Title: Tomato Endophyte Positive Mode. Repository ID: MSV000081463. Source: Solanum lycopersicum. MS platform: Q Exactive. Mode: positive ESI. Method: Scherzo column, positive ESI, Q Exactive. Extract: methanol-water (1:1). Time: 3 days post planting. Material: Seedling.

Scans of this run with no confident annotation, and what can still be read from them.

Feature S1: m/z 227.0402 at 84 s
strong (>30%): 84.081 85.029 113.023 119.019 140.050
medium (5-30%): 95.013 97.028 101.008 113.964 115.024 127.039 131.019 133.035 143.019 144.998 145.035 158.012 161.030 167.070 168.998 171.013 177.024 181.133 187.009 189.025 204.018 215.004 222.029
Fragments with one fitting formula: 140.050 C10H6N+.

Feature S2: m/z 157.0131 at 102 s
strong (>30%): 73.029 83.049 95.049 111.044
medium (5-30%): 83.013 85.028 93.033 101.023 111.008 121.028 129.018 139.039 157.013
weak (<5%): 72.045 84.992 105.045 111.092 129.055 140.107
Likely formula C6H4O5 ([M+H]+, ion C6H5O5+). Much of the strong signal is not assigned to this ion.

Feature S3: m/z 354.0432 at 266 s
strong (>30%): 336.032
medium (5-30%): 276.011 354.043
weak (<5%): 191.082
Likely formula C12H13NO10 ([M+Na]+, ion C12H13NNaO10+). Another ion of the same compound would help confirm this.
Peak formulas, by exact mass: 354.043 precursor; 336.032 C12H11NNaO9+ (loss of H2O); 276.011 C10H7NNaO7+ (loss of C2H6O3)

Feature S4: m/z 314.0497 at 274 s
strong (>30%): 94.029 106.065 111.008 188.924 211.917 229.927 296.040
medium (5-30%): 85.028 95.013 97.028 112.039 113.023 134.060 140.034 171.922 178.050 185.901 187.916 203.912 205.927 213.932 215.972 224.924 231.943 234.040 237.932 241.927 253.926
Ion formula probably C12H12NO9+. Another ion of the same compound would help confirm this.
Peak formulas, by exact mass: 296.040 C12H10NO8+ (loss of H2O); 234.040 C11H8NO5+ (loss of CH4O4); 178.050 C9H8NO3+ (loss of C3H4O6); 140.034 C6H6NO3+ (loss of C6H6O6); 134.060 C8H8NO+ (loss of C4H4O8); 113.023 C5H5O3+; 112.039 C5H6NO2+; 111.008 C5H3O3+; 106.065 C7H8N+; 97.028 C5H5O2+; 95.013 C5H3O2+; 94.029 C5H4NO+; 85.028 C4H5O2+

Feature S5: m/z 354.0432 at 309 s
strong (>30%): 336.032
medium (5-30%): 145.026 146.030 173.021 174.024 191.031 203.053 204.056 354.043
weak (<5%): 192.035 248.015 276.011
Likely formula C12H13NO10 ([M+Na]+, ion C12H13NNaO10+). Another ion of the same compound would help confirm this.
Peak formulas, by exact mass: 354.043 precursor; 336.032 C12H11NNaO9+ (loss of H2O); 191.031 C8H8NaO4+ (loss of C4H5NO6); 173.021 C8H6NaO3+ (loss of C4H7NO7); 145.026 C7H6NaO2+

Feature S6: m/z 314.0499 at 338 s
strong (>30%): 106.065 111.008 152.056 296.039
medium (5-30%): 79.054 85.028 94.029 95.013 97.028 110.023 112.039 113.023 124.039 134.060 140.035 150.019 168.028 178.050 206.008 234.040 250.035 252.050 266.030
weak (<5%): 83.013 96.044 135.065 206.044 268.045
Ion formula probably C12H12NO9+. Another ion of the same compound would help confirm this.
Peak formulas, by exact mass: 296.039 C12H10NO8+ (loss of H2O); 268.045 C11H10NO7+ (loss of CH2O2); 266.030 C11H8NO7+ (loss of CH4O2); 252.050 C11H10NO6+ (loss of CH2O3); 250.035 C11H8NO6+ (loss of CH2O2 + H2O); 234.040 C11H8NO5+ (loss of CH4O4); 178.050 C9H8NO3+ (loss of C3H4O6); 168.028 C7H6NO4+ (loss of C5H6O5); 150.019 C7H4NO3+ (loss of C5H8O6); 140.035 C6H6NO3+ (loss of C6H6O6); 134.060 C8H8NO+ (loss of C4H4O8); 124.039 C6H6NO2+ (loss of C6H6O7); 113.023 C5H5O3+; 112.039 C5H6NO2+; 111.008 C5H3O3+; 110.023 C5H4NO2+; 106.065 C7H8N+; 97.028 C5H5O2+; 96.044 C5H6NO+; 95.013 C5H3O2+; 94.029 C5H4NO+; 85.028 C4H5O2+; 83.013 C4H3O2+; 79.054 C6H7+

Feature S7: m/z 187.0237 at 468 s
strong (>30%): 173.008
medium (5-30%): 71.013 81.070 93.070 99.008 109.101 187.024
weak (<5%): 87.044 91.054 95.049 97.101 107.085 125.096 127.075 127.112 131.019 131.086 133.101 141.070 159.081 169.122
Candidate ion formulas, none certain: C7H7O6+ 0.67. Assuming C7H7O6+: peaks explained: 173.008 C6H5O6+, 99.008 C4H3O3+, 87.044 C4H7O2+, 71.013 C3H3O2+.

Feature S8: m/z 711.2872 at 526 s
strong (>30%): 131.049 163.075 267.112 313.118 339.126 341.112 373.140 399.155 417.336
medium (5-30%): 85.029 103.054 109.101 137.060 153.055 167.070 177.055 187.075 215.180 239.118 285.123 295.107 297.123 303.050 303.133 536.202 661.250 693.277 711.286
Ion formula probably C35H43N4O12+. Another ion of the same compound would help confirm this.
Peak formulas, by exact mass: 711.286 precursor; 693.277 C35H41N4O11+ (loss of H2O); 661.250 C34H37N4O10+ (loss of CH6O2); 536.202 C28H30N3O8+ (loss of C7H13NO4); 399.155 C21H23N2O6+; 373.140 C19H21N2O6+; 341.112 C18H17N2O5+; 313.118 C17H17N2O4+; 303.133 C16H19N2O4+; 303.050 C15H11O7+; 297.123 C17H17N2O3+; 295.107 C17H15N2O3+; 285.123 C16H17N2O3+; 267.112 C16H15N2O2+; 239.118 C15H15N2O+; 215.180 C16H23+; 187.075 C12H11O2+; 177.055 C10H9O3+; 167.070 C9H11O3+; 163.075 C10H11O2+; 153.055 C8H9O3+; 137.060 C8H9O2+; 131.049 C9H7O+; 109.101 C8H13+; 103.054 C8H7+; 85.029 C4H5O2+

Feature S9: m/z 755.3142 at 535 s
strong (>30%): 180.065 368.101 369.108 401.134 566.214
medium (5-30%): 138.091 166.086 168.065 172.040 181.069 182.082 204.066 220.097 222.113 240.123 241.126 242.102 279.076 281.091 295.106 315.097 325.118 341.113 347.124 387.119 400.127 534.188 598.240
Fragments with one fitting formula: 168.065 C8H10NO3+, 138.091 C8H12NO+.

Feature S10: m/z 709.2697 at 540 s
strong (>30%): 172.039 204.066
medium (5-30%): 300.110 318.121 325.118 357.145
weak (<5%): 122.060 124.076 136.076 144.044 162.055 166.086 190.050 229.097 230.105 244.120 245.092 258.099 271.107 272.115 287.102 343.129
Ion formula probably C35H41N4O12+.
Possible structures for C35H40N4O12 [M+H]+ (probability): COC(=O)C1C(=O)c2c([nH]c(Cc3[nH]c(C=O)c(C)c3CCO)c2C)C1c1[nH]c(CC2NC(=O)C(C(O)CO)=C2C(=O)O)c(C)c1CCC(=O)O (in silico) 0.12; none of these 0.88
Peak formulas, by exact mass: 357.145 C19H21N2O5+; 325.118 C18H17N2O4+; 204.066 C11H10NO3+; 190.050 C10H8NO3+; 172.039 C10H6NO2+

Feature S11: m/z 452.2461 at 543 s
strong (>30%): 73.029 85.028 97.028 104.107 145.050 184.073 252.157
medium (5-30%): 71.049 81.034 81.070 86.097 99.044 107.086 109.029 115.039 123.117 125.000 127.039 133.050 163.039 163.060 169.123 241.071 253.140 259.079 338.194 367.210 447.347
Candidate ion formulas, none certain: C18H39NNaO10+ 0.15. Fragments with one fitting formula: 169.123 C10H17O2+, 145.050 C6H9O4+, 133.050 C5H9O4+, 127.039 C6H7O3+, 123.117 C9H15+, 115.039 C5H7O3+, 109.029 C6H5O2+, 107.086 C8H11+, 104.107 C5H14NO+, 99.044 C5H7O2+, 97.028 C5H5O2+, 86.097 C5H12N+, 85.028 C4H5O2+, 81.070 C6H9+, 81.034 C5H5O+, 73.029 C3H5O2+, 71.049 C4H7O+.

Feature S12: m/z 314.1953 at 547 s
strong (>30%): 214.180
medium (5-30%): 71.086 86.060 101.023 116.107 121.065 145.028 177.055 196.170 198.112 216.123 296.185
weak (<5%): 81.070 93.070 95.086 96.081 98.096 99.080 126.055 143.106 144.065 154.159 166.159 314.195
Ion formula probably C16H28NO5+. A better scan would help confirm this.
Peak formulas, by exact mass: 314.195 precursor; 296.185 C16H26NO4+ (loss of H2O); 216.123 C10H18NO4+ (loss of C6H10O); 214.180 C12H24NO2+ (loss of C4H4O3); 198.112 C10H16NO3+ (loss of C6H12O2); 196.170 C12H22NO+ (loss of C4H6O4); 145.028 C9H5O2+ (loss of C7H23NO3); 144.065 C6H10NO3+ (loss of C10H18O2); 126.055 C6H8NO2+ (loss of C10H20O3); 121.065 C8H9O+ (loss of C8H19NO4); 116.107 C6H14NO+ (loss of C10H14O4); 101.023 C4H5O3+; 86.060 C4H8NO+; 71.086 C5H11+

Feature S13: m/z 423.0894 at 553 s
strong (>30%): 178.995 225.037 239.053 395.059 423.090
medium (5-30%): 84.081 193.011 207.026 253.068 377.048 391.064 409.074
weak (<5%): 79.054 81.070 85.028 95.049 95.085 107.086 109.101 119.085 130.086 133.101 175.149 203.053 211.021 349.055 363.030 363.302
Precursor loses C2H4 to 395.059, C2H6O to 377.048. Fragments with one fitting formula: 133.101 C10H13+, 130.086 C6H12NO2+, 119.085 C9H11+, 109.101 C8H13+, 107.086 C8H11+, 95.085 C7H11+, 95.049 C6H7O+, 85.028 C4H5O2+, 84.081 C5H10N+, 81.070 C6H9+, 79.054 C6H7+.

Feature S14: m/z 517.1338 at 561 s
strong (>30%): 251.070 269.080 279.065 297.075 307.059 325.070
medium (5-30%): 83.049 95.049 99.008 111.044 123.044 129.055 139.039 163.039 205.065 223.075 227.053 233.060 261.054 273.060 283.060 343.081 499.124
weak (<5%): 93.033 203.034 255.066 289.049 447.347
Tentatively Isochlorogenic acid A, O=C(C=Cc1ccc(O)c(O)c1)OC1CC(O)(C(=O)O)CC(OC(=O)C=Cc2ccc(O)c(O)c2)C1O or a related isomer (C25H24O12, [M+H]+).
Peak formulas, by exact mass: 499.124 C25H23O11+ (loss of H2O); 343.081 C18H15O7+ (loss of C7H10O5); 325.070 C18H13O6+ (loss of C7H12O6); 307.059 C18H11O5+; 297.075 C17H13O5+; 283.060 C16H11O5+; 279.065 C17H11O4+; 273.060 C11H13O8+; 269.080 C16H13O4+; 261.054 C17H9O3+; 255.066 C15H11O4+; 251.070 C16H11O3+; 233.060 C16H9O2+; 223.075 C15H11O2+; 205.065 C15H9O+; 203.034 C11H7O4+; 163.039 C9H7O3+; 139.039 C7H7O3+; 129.055 C6H9O3+; 123.044 C7H7O2+; 111.044 C6H7O2+; 99.008 C4H3O3+; 95.049 C6H7O+; 93.033 C6H5O+; 83.049 C5H7O+

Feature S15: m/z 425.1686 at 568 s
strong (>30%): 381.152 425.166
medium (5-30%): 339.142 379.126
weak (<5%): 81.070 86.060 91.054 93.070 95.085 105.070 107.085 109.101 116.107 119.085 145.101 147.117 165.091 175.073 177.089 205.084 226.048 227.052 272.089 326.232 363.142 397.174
Precursor loses C2H6O to 379.126. Fragments with one fitting formula: 86.060 C4H8NO+, 81.070 C6H9+.

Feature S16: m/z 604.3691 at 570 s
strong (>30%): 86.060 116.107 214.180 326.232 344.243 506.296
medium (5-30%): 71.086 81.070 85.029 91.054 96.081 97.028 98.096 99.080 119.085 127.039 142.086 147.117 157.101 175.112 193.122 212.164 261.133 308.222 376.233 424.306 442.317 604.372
Candidate ion formulas, none certain: C30H54NO11+ 0.77. Assuming C30H54NO11+: assigned ions: 506.296 C24H44NO10+, 442.317 C24H44NO6+, 424.306 C24H42NO5+, 376.233 C18H34NO7+, 344.243 C18H34NO5+, 326.232 C18H32NO4+, 308.222 C18H30NO3+, 261.133 C12H21O6+, 214.180 C12H24NO2+, 212.164 C12H22NO2+, 193.122 C12H17O2+, 175.112 C12H15O+, 157.101 C12H13+, 147.117 C11H15+, 127.039 C6H7O3+, 119.085 C9H11+, 99.080 C6H11O+, 97.028 C5H5O2+, 91.054 C7H7+, 85.029 C4H5O2+, 81.070 C6H9+, 71.086 C5H11+. Precursor loses C6H10O5 to 442.317.

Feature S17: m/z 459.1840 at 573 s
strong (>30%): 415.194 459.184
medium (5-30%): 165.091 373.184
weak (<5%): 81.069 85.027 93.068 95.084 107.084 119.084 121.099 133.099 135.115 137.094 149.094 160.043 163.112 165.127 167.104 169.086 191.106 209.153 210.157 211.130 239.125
Ion formula probably C19H32NaO11+. Another ion of the same compound would help confirm this.
Peak formulas, by exact mass: 459.184 precursor; 415.194 C18H32NaO9+ (loss of CO2); 373.184 C16H30NaO8+ (loss of C3H2O3); 211.130 C10H20NaO3+; 209.153 C13H21O2+; 165.091 C10H13O2+

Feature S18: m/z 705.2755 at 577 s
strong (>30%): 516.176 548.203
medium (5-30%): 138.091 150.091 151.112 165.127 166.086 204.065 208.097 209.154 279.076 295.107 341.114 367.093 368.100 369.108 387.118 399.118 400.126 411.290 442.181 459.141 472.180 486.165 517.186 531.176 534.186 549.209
Fragments with one fitting formula: 165.127 C11H17O+, 151.112 C10H15O+, 150.091 C9H12NO+, 138.091 C8H12NO+.

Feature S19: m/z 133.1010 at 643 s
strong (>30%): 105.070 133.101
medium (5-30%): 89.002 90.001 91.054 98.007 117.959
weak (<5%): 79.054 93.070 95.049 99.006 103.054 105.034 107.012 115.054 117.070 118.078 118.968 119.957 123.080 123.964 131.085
Composition C10H13+; not identified further.
